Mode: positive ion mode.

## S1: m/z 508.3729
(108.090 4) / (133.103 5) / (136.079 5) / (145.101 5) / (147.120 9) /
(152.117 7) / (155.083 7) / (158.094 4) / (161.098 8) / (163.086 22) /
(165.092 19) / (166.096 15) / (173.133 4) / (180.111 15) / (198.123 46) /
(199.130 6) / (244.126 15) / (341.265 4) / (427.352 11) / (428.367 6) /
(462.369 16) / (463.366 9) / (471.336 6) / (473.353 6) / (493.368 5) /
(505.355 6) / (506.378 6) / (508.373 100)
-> Neutral losses: CH2O2 to 462.369. By mass alone: 145.101 C11H13+. Formula: undetermined. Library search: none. tR 7.1 min.

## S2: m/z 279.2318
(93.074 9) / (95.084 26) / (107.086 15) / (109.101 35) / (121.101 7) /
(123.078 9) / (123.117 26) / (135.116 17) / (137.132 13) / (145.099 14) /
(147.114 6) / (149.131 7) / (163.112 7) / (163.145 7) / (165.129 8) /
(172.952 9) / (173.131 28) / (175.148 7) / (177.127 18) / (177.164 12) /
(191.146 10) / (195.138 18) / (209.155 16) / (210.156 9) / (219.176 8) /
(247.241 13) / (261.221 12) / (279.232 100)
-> The ion is C18H31O2+. A better scan would help confirm this. tR 7.1 min.

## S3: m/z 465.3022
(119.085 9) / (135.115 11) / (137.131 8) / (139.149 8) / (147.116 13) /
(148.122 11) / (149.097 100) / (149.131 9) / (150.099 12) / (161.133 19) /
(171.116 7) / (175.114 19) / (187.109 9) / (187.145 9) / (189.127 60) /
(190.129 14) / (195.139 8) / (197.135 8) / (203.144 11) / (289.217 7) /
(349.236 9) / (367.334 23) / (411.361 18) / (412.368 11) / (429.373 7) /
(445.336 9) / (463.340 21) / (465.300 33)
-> Ion formula probably C27H45O4S+. A better scan would help confirm this. tR 7.2 min.
Possible structures (probability): Vitamin D3 sulfoconjugate, C=C1CCC(OS(=O)(=O)O)CC1=CC=C1CCCC2(C)C1CCC2C(C)CCCC(C)C as [M+H]+: 7%; CC(C)CCCC(C)C1CCC2C3CC=C4CCCC5(OS(=O)(=O)O5)C4(C)C3CCC12C as [M+H]+: 5%; CC(C)CCCC(C)C1CCC2C3C(O)C=C4CC(OS(=O)(=O)O)CCC4(C)C3CCC12C as [M+H-H2O]+: 4%; cholesta-5,7-dien-3beta-ol 3-sulfate, CC(C)CCCC(C)C1CCC2C3=CC=C4CC(OS(=O)(=O)O)CCC4(C)C3CCC21C as [M+H]+: 4%; other: 80%
Peak assignments: 119.085 C9H11+; 149.097 C10H13O+; 161.133 C12H17+; 171.116 C13H15+; 175.114 C9H19OS+; 189.127 C13H17O+; 195.139 C12H19O2+; 197.135 C12H21S+; 203.144 C14H19O+; 289.217 C19H29O2+; 349.236 C21H33O4+; 367.334 C27H43+; 465.300 precursor

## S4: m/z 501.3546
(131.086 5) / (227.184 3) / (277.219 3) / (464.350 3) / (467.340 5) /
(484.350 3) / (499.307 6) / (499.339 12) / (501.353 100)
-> The ion is C29H50NaO5+. Another ion of the same compound would help confirm this. tR 7.3 min.

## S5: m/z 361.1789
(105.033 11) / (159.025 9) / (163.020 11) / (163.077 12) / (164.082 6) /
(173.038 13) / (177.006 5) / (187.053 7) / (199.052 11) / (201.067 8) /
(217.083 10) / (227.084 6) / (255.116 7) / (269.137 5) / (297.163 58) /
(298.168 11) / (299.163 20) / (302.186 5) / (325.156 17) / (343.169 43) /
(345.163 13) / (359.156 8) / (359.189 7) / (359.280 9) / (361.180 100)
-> Neutral losses: H2O to 343.169, 2 H2O to 325.156, CH2O2 + H2O to 297.163. Formula: undetermined. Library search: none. tR 7.4 min.

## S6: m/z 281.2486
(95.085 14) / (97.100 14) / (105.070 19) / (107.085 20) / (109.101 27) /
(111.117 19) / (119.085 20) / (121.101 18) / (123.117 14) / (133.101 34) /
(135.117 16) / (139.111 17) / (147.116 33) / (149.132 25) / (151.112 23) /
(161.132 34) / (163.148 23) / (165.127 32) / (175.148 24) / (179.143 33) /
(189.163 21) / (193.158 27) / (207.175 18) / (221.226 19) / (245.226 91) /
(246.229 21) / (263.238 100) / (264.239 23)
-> Likely formula C18H32O2 ([M+H]+, ion C18H33O2+). tR 7.5 min.
Peak assignments: 95.085 C7H11+; 97.100 C7H13+; 105.070 C8H9+; 107.085 C8H11+; 109.101 C8H13+; 111.117 C8H15+; 119.085 C9H11+; 121.101 C9H13+; 123.117 C9H15+; 133.101 C10H13+; 135.117 C10H15+; 139.111 C9H15O+; 147.116 C11H15+; 149.132 C11H17+; 151.112 C10H15O+; 163.148 C12H19+; 165.127 C11H17O+; 179.143 C12H19O+; 193.158 C13H21O+; 207.175 C14H23O+; 221.226 C16H29+; 245.226 C18H29+; 263.238 C18H31O+

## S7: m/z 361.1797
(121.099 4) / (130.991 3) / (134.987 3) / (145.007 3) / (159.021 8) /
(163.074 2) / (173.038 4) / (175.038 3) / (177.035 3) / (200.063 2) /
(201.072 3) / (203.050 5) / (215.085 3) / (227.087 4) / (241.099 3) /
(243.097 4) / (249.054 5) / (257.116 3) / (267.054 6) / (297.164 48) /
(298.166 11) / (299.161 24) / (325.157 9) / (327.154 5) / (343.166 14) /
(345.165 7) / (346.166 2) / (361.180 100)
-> Neutral losses: CH2O2 + H2O to 297.164. Ranked ion formulas (unconfirmed): C16H29N2O5S+, score 0.23. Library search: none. tR 7.5 min.

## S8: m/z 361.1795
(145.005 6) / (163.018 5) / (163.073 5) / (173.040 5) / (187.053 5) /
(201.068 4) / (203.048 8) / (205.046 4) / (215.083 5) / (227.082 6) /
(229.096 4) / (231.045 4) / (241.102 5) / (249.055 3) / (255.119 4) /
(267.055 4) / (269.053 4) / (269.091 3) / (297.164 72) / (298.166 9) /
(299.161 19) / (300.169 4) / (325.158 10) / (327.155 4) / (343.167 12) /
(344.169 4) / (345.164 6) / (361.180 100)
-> Neutral losses: H2O to 343.167, 2 H2O to 325.158, CH2O2 + H2O to 297.164. Formula: undetermined. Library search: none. tR 7.5 min.

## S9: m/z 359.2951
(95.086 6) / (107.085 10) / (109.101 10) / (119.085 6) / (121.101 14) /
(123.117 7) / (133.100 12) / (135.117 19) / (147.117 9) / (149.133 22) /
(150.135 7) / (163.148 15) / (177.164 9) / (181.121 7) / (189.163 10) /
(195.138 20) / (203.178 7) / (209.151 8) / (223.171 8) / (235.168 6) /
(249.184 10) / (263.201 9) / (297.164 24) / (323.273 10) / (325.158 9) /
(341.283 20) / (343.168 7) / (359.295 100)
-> [M+H-H2O]+ of C24H40O3; best candidate, uncertain: Lithocholic acid, CC(CCC(=O)O)C1CCC2C3CCC4CC(O)CCC4(C)C3CCC12C. tR 7.5 min.
Possible structures for C24H40O3 [M+H-H2O]+ (probability): Lithocholic acid, CC(CCC(=O)O)C1CCC2C3CCC4CC(O)CCC4(C)C3CCC12C: 51%; CC(CCC(=O)O)C1CCC2C3CCC4(O)CCCCC4(C)C3CCC12C: 4%; CC(CCC(=O)O)C1CCC2C3CCC4CCCC(O)C4(C)C3CCC12C: 4%; other: 41%
Peak assignments: 95.086 C7H11+; 107.085 C8H11+; 109.101 C8H13+; 119.085 C9H11+; 121.101 C9H13+; 123.117 C9H15+; 135.117 C10H15+; 147.117 C11H15+; 149.133 C11H17+; 163.148 C12H19+; 177.164 C13H21+; 181.121 C11H17O2+; 189.163 C14H21+; 195.138 C12H19O2+; 203.178 C15H23+; 235.168 C15H23O2+; 249.184 C16H25O2+; 263.201 C17H27O2+; 323.273 C24H35+; 341.283 C24H37O+; 359.295 precursor

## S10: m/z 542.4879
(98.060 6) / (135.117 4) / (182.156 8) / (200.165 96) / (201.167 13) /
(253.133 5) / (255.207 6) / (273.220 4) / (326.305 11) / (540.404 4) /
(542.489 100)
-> Ion formula probably C31H64N3O4+. tR 7.6 min.
Peak assignments: 98.060 C5H8NO+; 200.165 C11H22NO2+; 255.207 C14H27N2O2+; 326.305 C20H40NO2+; 542.489 precursor

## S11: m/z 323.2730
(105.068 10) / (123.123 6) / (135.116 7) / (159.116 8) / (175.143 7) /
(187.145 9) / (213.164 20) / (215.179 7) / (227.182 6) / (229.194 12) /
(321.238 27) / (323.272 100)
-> The ion is C24H35+. Another ion of the same compound would help confirm this. tR 7.7 min.

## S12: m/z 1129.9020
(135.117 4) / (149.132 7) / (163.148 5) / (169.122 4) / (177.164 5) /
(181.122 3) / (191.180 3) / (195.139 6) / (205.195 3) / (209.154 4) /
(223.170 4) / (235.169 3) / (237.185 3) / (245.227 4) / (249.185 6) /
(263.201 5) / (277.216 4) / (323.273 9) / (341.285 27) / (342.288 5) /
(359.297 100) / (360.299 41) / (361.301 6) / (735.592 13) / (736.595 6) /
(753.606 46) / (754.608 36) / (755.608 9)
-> By mass alone: 163.148 C12H19+, 149.132 C11H17+. Formula: undetermined. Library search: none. tR 7.7 min.

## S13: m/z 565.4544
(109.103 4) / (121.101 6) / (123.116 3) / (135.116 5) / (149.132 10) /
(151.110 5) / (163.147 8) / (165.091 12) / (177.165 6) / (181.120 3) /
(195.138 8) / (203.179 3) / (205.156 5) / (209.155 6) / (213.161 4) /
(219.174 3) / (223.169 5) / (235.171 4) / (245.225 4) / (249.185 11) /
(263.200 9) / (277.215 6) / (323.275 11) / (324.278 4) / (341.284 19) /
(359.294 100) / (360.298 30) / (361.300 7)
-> By mass alone: 163.147 C12H19+, 149.132 C11H17+, 135.116 C10H15+, 121.101 C9H13+. Formula: undetermined. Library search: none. tR 7.7 min.

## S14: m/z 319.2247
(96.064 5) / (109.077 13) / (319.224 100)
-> The ion is C18H32NaO3+. Another ion of the same compound would help confirm this. tR 7.8 min.

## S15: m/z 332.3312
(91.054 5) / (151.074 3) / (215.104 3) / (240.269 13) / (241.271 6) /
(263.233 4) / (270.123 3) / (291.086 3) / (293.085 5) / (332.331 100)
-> The ion is C23H42N+. A better scan would help confirm this. tR 7.8 min.

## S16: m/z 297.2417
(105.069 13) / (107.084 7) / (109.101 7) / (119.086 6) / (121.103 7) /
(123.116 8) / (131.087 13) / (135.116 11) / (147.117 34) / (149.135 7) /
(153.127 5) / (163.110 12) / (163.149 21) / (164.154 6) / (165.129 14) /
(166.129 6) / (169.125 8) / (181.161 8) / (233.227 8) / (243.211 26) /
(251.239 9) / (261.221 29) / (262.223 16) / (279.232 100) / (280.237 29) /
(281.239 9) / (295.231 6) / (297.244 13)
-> Likely formula C18H32O3 ([M+H]+, ion C18H33O3+). A better scan would help confirm this. tR 7.9 min.
Peak assignments: 105.069 C8H9+; 109.101 C8H13+; 119.086 C9H11+; 123.116 C9H15+; 135.116 C10H15+; 147.117 C11H15+; 153.127 C10H17O+; 233.227 C17H29+; 243.211 C18H27+; 261.221 C18H29O+; 279.232 C18H31O2+; 297.244 precursor

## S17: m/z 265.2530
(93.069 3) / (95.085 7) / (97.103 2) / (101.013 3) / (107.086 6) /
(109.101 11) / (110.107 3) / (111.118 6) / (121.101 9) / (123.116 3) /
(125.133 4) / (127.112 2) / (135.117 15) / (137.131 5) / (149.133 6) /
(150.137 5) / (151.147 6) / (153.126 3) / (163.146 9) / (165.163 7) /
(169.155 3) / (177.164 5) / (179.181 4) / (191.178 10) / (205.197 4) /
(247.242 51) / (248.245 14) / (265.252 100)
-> The ion is C18H33O+. tR 8.1 min.
Peak assignments: 93.069 C7H9+; 95.085 C7H11+; 107.086 C8H11+; 109.101 C8H13+; 111.118 C8H15+; 121.101 C9H13+; 127.112 C8H15O+; 135.117 C10H15+; 149.133 C11H17+; 165.163 C12H21+; 177.164 C13H21+; 247.242 C18H31+; 265.252 precursor

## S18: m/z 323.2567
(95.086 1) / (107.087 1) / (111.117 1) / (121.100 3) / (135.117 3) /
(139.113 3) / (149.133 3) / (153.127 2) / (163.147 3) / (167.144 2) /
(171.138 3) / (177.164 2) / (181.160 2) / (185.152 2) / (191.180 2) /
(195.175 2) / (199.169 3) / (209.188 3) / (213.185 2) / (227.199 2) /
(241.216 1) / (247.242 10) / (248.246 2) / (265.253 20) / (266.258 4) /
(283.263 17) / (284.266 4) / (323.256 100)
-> Ion formula probably C18H36NaO3+. tR 8.1 min.
Peak assignments: 95.086 C7H11+; 111.117 C8H15+; 121.100 C9H13+; 135.117 C10H15+; 149.133 C11H17+; 153.127 C10H17O+; 163.147 C12H19+; 171.138 C10H19O2+; 177.164 C13H21+; 195.175 C13H23O+; 199.169 C12H23O2+; 209.188 C12H26NaO+; 213.185 C13H25O2+; 227.199 C14H27O2+; 241.216 C15H29O2+; 247.242 C18H31+; 265.253 C18H33O+; 283.263 C18H35O2+; 323.256 precursor

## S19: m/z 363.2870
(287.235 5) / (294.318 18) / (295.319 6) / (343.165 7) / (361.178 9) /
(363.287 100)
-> Ion formula probably C21H40NaO3+. Another ion of the same compound would help confirm this. tR 8.2 min.

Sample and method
Species: Homo sapiens
Acquired on: maXis
Study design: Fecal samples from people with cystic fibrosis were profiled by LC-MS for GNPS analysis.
Clinical group: cystic fibrosis
Material: feces
Study: CF Fecal study
